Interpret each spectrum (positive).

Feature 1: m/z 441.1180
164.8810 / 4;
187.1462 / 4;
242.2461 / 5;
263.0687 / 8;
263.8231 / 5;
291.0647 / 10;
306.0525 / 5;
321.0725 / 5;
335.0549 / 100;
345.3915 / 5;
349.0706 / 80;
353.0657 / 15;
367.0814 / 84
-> Ion C23H21O9+, likely [M+H]+ of C23H20O9; structure open. Observed at 685 s.

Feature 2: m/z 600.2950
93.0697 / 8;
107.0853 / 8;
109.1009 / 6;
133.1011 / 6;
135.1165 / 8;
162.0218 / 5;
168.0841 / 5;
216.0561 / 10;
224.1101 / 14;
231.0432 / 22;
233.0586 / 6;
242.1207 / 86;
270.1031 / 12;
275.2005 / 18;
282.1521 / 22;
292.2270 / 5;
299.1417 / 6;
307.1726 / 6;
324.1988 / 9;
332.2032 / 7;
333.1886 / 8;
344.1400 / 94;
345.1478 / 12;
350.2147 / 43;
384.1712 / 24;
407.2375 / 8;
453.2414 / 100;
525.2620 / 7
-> Low-mass fragments fit 135.1165 C10H15+, 133.1011 C10H13+, 109.1009 C8H13+, 107.0853 C8H11+, 93.0697 C7H9+. Observed at 686 s.

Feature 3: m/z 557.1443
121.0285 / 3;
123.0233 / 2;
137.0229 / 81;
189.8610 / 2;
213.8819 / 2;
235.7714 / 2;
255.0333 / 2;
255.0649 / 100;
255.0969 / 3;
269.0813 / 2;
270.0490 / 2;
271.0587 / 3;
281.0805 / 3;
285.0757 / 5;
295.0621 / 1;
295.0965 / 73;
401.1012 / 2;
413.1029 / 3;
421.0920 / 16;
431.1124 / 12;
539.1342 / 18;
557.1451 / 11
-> Ion C31H25O10+, likely [M+H]+ of C31H24O10; structure open. Observed at 690 s.
Peak formulas, by exact mass: 137.0229 C7H5O3+ | 255.0649 C15H11O4+ | 285.0757 C16H13O5+ | 295.0965 C18H15O4+ | 557.1451 C31H25O10+ (precursor)

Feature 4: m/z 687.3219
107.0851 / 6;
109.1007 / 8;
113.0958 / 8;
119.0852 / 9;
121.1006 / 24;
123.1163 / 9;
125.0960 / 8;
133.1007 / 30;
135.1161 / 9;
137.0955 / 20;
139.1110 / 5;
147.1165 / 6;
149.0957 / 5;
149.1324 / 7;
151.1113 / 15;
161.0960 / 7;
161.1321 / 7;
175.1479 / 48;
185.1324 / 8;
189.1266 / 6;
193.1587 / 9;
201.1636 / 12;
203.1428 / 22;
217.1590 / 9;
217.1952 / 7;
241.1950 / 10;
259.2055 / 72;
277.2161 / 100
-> Low-mass fragments fit 161.1321 C12H17+, 151.1113 C10H15O+, 149.1324 C11H17+, 149.0957 C10H13O+, 147.1165 C11H15+, 139.1110 C9H15O+, 137.0955 C9H13O+, 135.1161 C10H15+, 133.1007 C10H13+, 125.0960 C8H13O+, 123.1163 C9H15+, 121.1006 C9H13+, 119.0852 C9H11+, 113.0958 C7H13O+, 109.1007 C8H13+, 107.0851 C8H11+. Observed at 692 s.

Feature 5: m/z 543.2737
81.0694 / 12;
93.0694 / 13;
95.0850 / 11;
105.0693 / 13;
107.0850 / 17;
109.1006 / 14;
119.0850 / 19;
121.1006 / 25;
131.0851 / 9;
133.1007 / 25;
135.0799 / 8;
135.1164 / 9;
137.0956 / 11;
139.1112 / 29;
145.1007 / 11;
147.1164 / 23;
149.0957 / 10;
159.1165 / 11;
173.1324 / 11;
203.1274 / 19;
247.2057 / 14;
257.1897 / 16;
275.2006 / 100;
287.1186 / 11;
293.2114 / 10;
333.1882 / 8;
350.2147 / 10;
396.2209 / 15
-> Low-mass fragments fit 173.1324 C13H17+, 159.1165 C12H15+, 149.0957 C10H13O+, 147.1164 C11H15+, 145.1007 C11H13+, 139.1112 C9H15O+, 137.0956 C9H13O+, 135.1164 C10H15+, 135.0799 C9H11O+, 133.1007 C10H13+, 131.0851 C10H11+, 121.1006 C9H13+, 119.0850 C9H11+, 109.1006 C8H13+, 107.0850 C8H11+, 105.0693 C8H9+, 95.0850 C7H11+, 93.0694 C7H9+, 81.0694 C6H9+. Observed at 692 s.

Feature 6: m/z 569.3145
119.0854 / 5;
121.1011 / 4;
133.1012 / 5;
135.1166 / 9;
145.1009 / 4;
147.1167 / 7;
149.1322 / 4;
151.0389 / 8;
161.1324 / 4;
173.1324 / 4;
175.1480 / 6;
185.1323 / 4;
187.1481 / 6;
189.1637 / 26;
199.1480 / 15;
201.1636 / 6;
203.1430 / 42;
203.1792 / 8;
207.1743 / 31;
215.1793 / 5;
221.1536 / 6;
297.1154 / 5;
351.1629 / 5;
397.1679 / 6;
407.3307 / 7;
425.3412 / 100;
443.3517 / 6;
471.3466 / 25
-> Ion C30H49O8S+, likely [M+H]+ of C30H48O8S; structure open. Observed at 694 s.
Peak formulas, by exact mass: 119.0854 C9H11+ | 133.1012 C10H13+ | 135.1166 C10H15+ | 147.1167 C11H15+ | 151.0389 C8H7O3+ | 161.1324 C12H17+ | 175.1480 C13H19+ | 187.1481 C14H19+ | 189.1637 C14H21+ | 199.1480 C15H19+ | 201.1636 C15H21+ | 203.1430 C14H19O+ | 203.1792 C15H23+ | 207.1743 C14H23O+ | 215.1793 C16H23+ | 221.1536 C14H21O2+ | 297.1154 C15H21O4S+ | 407.3307 C29H43O+ loss of CH6O7S | 425.3412 C29H45O2+ loss of CH4O6S | 443.3517 C29H47O3+ loss of CH2O5S | 471.3466 C30H47O4+ loss of H2O4S

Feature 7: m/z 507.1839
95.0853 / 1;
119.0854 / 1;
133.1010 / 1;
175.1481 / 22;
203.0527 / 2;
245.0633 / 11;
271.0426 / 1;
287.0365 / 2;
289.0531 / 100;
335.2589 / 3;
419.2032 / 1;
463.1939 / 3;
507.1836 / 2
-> Ion formula probably C23H32NaO11+. Observed at 700 s.

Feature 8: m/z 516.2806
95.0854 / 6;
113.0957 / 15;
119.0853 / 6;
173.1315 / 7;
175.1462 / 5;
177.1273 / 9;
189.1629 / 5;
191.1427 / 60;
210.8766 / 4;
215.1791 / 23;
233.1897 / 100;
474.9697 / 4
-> Ion formula probably C25H42NO10+. Observed at 701 s.
Peak formulas, by exact mass: 95.0854 C7H11+ | 113.0957 C7H13O+ | 119.0853 C9H11+ | 173.1315 C13H17+ | 177.1273 C12H17O+ | 189.1629 C14H21+ | 191.1427 C13H19O+ | 215.1791 C16H23+ | 233.1897 C16H25O+

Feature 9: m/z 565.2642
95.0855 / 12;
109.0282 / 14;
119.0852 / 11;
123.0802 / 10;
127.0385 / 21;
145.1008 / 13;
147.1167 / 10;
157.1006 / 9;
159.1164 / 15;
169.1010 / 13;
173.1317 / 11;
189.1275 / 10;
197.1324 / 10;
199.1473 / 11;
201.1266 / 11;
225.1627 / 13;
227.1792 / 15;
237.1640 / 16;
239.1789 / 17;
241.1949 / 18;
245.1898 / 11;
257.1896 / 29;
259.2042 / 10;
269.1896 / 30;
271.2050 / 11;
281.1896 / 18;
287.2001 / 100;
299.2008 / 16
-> Ion formula probably C29H41O11+. Observed at 705 s.
Peak formulas, by exact mass: 95.0855 C7H11+ | 109.0282 C6H5O2+ | 119.0852 C9H11+ | 123.0802 C8H11O+ | 127.0385 C6H7O3+ | 145.1008 C11H13+ | 147.1167 C11H15+ | 157.1006 C12H13+ | 159.1164 C12H15+ | 169.1010 C13H13+ | 173.1317 C13H17+ | 189.1275 C13H17O+ | 197.1324 C15H17+ | 199.1473 C15H19+ | 201.1266 C14H17O+ | 225.1627 C17H21+ | 227.1792 C17H23+ | 237.1640 C18H21+ | 239.1789 C18H23+ | 241.1949 C18H25+ | 245.1898 C17H25O+ | 257.1896 C18H25O+ | 259.2042 C18H27O+ | 269.1896 C19H25O+ | 271.2050 C19H27O+ | 281.1896 C20H25O+ | 287.2001 C19H27O2+

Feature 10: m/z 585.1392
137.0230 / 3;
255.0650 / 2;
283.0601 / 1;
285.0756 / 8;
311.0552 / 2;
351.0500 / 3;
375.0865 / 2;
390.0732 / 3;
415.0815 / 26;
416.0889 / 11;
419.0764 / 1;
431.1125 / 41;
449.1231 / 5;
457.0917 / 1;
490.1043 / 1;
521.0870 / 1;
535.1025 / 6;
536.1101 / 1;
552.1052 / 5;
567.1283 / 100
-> Ion C32H25O11+, likely [M+H]+ of C32H24O11; structure open. Observed at 705 s.
Peak formulas, by exact mass: 285.0756 C16H13O5+ | 416.0889 C24H16O7+• | 567.1283 C32H23O10+ loss of H2O

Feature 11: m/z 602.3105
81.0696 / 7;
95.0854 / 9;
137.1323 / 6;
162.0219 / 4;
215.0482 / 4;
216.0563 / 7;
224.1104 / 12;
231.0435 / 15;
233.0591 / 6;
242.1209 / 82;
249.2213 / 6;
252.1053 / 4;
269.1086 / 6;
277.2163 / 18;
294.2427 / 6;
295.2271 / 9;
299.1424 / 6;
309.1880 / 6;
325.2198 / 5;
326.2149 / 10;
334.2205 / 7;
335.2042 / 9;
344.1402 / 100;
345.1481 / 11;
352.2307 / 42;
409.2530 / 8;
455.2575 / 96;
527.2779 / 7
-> Low-mass fragments fit 137.1323 C10H17+, 95.0854 C7H11+, 81.0696 C6H9+. Observed at 707 s.

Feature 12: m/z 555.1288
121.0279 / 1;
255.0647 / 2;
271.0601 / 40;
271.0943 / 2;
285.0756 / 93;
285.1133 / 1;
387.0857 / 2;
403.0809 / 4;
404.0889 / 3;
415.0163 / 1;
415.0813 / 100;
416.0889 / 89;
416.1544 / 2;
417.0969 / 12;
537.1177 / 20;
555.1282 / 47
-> Ion formula probably C31H23O10+. A better scan would help confirm this. Observed at 713 s.

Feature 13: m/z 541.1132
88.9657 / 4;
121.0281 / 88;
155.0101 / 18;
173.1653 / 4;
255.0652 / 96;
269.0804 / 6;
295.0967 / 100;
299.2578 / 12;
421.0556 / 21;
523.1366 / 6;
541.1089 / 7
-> Ion formula probably C30H21O10+. Observed at 713 s.
Peak formulas, by exact mass: 121.0281 C7H5O2+ | 255.0652 C15H11O4+ | 269.0804 C16H13O4+ | 541.1089 C30H21O10+ (precursor)
Candidates for C30H20O10 [M+H]+, with the chance of each: O=C1CC(c2ccc(O)cc2)Oc2cc(O)c(-c3c(O)cc(O)c4c(=O)cc(-c5ccc(O)cc5)oc34)c(O)c21 0.15 | not listed 0.85

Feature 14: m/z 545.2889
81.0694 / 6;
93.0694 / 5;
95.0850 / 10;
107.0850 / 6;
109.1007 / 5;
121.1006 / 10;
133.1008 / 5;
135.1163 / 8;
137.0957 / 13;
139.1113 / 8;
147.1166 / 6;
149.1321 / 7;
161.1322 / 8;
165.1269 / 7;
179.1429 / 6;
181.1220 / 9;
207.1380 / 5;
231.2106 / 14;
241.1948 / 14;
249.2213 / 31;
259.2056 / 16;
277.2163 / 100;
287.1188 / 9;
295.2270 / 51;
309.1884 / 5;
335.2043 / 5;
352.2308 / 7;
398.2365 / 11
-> Ion formula probably C26H45N2O8S+. Observed at 714 s.
Peak formulas, by exact mass: 81.0694 C6H9+ | 93.0694 C7H9+ | 95.0850 C7H11+ | 107.0850 C8H11+ | 109.1007 C8H13+ | 121.1006 C9H13+ | 133.1008 C10H13+ | 135.1163 C10H15+ | 137.0957 C9H13O+ | 139.1113 C9H15O+ | 147.1166 C11H15+ | 149.1321 C11H17+ | 161.1322 C12H17+ | 165.1269 C11H17O+ | 179.1429 C12H19O+ | 181.1220 C11H17O2+ | 207.1380 C13H19O2+ | 231.2106 C17H27+ | 241.1948 C18H25+ | 249.2213 C17H29O+ | 259.2056 C18H27O+ | 277.2163 C18H29O2+ | 352.2308 C16H34NO7+ loss of C10H11NOS | 398.2365 C24H34N2OS+•

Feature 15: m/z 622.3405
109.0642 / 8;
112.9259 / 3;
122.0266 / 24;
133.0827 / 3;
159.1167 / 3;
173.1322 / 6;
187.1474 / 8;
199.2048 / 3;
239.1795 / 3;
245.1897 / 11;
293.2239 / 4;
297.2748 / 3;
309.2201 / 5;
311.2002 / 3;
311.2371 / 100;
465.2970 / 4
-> Ion formula probably C33H52NO8S+. Observed at 716 s.

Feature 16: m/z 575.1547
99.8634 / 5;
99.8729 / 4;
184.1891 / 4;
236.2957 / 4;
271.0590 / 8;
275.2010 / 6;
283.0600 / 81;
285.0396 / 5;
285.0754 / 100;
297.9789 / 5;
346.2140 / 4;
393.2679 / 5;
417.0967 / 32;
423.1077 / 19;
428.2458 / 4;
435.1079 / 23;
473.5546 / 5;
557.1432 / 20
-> Ion C31H27O11+, likely [M+H]+ of C31H26O11; structure open. Observed at 718 s.
Peak formulas, by exact mass: 271.0590 C15H11O5+ | 283.0600 C16H11O5+ | 285.0754 C16H13O5+ | 417.0967 C24H17O7+ loss of C7H10O4 | 557.1432 C31H25O10+ loss of H2O

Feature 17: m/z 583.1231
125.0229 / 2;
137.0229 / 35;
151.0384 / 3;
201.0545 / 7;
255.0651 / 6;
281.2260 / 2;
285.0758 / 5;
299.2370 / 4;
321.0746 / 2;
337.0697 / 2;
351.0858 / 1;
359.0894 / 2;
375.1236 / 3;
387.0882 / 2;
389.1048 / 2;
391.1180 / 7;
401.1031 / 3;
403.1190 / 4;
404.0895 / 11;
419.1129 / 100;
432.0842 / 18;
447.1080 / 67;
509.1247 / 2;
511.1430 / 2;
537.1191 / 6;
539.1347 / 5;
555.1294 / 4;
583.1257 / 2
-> Ion formula probably C32H23O11+. Observed at 719 s.

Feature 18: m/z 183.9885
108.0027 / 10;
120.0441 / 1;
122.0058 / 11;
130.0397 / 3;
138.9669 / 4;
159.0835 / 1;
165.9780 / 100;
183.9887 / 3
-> Tentatively 2-hydroxysulfanyl-1,3-benzothiazole, OSc1nc2ccccc2s1 (C7H5NOS2, [M+H]+). Observed at 723 s.
Peak formulas, by exact mass: 108.0027 C6H4S+• | 122.0058 C6H4NS+ loss of CH2OS | 165.9780 C7H4NS2+ loss of H2O | 183.9887 C7H6NOS2+ (precursor)
Candidates for C7H5NOS2 [M+H]+, with the chance of each: 2-hydroxysulfanyl-1,3-benzothiazole, OSc1nc2ccccc2s1 0.58 | not listed 0.42

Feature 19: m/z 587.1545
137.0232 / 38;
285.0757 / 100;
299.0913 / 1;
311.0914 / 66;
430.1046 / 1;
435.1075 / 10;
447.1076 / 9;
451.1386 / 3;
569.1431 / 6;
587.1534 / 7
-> Ion formula probably C32H27O11+. Observed at 723 s.
Peak formulas, by exact mass: 137.0232 C7H5O3+ | 285.0757 C16H13O5+ | 569.1431 C32H25O10+ loss of H2O | 587.1534 C32H27O11+ (precursor)

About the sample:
Species: Sorghum bicolor
Instrument: Orbitrap Fusion
Study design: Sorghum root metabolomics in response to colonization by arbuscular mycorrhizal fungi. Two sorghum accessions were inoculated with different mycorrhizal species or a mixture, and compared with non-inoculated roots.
Material: root
Strain: accession PI29
Method: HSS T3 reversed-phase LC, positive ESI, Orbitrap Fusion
Title: Sorghum Root Metabolomics
Repository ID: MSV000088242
